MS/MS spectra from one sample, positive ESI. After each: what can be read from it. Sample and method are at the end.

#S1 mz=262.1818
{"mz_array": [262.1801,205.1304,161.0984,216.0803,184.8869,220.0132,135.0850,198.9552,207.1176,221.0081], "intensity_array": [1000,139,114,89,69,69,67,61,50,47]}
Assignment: Best ion formula, uncertain: C16H24NO2+. This scan alone may not settle the call. Retention 12.5 min.

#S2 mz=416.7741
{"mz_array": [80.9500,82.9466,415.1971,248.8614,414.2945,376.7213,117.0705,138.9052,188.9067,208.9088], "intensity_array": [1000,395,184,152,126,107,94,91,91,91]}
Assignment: Low-mass fragments fit 117.0705 C9H9+. Retention 12.6 min.

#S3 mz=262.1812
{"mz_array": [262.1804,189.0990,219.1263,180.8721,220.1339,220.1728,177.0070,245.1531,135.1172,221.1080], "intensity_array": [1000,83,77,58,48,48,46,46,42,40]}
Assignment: Best ion formula, uncertain: C16H24NO2+. This scan alone may not settle the call. Retention 12.6 min.

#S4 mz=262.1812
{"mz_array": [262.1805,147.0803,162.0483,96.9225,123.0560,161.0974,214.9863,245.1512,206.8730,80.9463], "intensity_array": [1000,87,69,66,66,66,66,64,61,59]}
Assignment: Best ion formula, uncertain: C16H24NO2+. This scan alone may not settle the call. Retention 12.6 min.

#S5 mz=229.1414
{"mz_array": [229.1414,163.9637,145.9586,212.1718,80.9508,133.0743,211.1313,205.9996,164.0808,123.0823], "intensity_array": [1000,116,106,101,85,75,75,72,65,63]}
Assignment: Best ion formula, uncertain: C12H21O4+. This scan alone may not settle the call. Retention 12.6 min.

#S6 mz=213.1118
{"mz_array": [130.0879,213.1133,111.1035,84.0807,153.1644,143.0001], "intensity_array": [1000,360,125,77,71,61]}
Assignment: Low-mass fragments fit 84.0807 C5H10N+. Retention 12.7 min.

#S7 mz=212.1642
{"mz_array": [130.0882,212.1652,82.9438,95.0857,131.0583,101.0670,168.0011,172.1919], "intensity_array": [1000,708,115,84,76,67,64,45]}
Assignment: Best ion formula, uncertain: C12H22NO2+. Retention 12.7 min.

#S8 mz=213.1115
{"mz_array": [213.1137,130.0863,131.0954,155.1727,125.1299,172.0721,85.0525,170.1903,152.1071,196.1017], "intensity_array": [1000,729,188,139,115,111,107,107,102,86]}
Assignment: Low-mass fragments fit 152.1071 C9H14NO+. Retention 12.7 min.

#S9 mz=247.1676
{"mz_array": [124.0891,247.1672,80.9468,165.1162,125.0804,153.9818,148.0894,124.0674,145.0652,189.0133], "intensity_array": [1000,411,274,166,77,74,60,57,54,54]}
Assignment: Best ion formula, uncertain: C12H19N6+. This scan alone may not settle the call. Some main peaks are unassigned, so the spectrum may be mixed. Retention 12.7 min.

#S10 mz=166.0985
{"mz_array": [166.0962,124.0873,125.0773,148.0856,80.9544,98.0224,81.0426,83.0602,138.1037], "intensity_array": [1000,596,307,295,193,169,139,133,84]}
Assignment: Likely formula C8H11N3O ([M+H]+, ion C8H12N3O+). This scan alone may not settle the call. Retention 12.7 min.
Fragment ions: 83.0602 = C4H7N2+ (C4H5NO lost); 124.0873 = C6H10N3+ (C2H2O lost); 148.0856 = C8H10N3+ (H2O lost); 166.0962 = C8H12N3O+ precursor
Candidates for C8H11N3O [M+H]+, with the chance of each: 0.13 N-(4,6-dimethylpyrimidin-2-yl)acetamide, CC(=O)Nc1nc(C)cc(C)n1; 0.87 not listed

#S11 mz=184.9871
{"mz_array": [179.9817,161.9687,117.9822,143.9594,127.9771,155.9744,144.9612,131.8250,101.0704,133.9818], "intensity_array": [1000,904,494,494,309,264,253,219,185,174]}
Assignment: Likely inorganic or metal-containing ion. This scan alone may not settle the call. Retention 12.7 min.

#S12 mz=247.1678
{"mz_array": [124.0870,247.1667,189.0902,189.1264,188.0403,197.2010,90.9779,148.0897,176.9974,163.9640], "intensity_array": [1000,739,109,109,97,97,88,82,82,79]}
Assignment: Best ion formula, uncertain: C12H19N6+. This scan alone may not settle the call. Retention 12.7 min.
Fragment ions: 124.0870 = C6H10N3+; 189.1264 = C11H15N3+•; 247.1667 = C12H19N6+ precursor

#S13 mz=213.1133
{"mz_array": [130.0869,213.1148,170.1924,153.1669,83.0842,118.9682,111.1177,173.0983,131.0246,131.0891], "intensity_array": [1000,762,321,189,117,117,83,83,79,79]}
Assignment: Low-mass fragments fit 83.0842 C6H11+. Retention 12.7 min.

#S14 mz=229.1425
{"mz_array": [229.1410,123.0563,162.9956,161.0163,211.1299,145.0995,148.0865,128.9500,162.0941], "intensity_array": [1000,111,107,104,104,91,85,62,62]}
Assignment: Best ion formula, uncertain: C12H21O4+. This scan alone may not settle the call. Retention 12.7 min.

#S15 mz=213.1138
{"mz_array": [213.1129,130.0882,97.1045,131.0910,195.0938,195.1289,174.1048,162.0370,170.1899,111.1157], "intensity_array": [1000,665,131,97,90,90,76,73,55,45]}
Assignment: Low-mass fragments fit 111.1157 C8H15+. Retention 12.8 min.

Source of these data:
Sample origin: Mus musculus
Acquired on: maXis
Health: autism spectrum disorder model
Data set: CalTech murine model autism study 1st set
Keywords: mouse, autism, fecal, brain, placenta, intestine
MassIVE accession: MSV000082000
